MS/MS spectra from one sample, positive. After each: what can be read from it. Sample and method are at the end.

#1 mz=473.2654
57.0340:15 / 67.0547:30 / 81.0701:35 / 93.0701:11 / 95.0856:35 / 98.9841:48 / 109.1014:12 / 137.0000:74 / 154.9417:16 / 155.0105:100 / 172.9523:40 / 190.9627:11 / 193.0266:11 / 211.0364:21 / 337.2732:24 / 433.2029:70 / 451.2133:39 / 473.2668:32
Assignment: Best ion formula, uncertain: C22H43NaO7P+. Another ion of the same compound would help confirm this. Estimated probability 0.84. Retention time: 6.3 min.

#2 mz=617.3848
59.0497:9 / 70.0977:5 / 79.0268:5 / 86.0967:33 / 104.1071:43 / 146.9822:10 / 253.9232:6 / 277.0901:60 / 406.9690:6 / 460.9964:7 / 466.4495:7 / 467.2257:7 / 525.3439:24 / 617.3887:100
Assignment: Small ions: 104.1071 C5H14NO+, 86.0967 C5H12N+, 59.0497 C3H7O+. Possible markers: 104.1071 (choline), 86.0967 (leucine or isoleucine immonium). Formula: undetermined. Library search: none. Retention time: 6.3 min.

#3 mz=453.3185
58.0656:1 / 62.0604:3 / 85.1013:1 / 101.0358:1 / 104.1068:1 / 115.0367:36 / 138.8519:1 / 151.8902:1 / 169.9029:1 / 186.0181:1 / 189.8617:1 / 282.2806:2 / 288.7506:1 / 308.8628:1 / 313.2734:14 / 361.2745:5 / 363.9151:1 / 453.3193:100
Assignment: Ion formula C24H46NaO6+; adduct and structure open. This scan alone may not settle the call. Estimated probability 0.90. Retention time: 6.5 min.

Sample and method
Organism or sample type: Mus musculus
Instrument: Q Exactive
Method: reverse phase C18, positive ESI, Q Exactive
Extract: methanol-water (1:1)
Title: ABX 3D Mouse Plates 1-16
Keywords: 3DMouse
MassIVE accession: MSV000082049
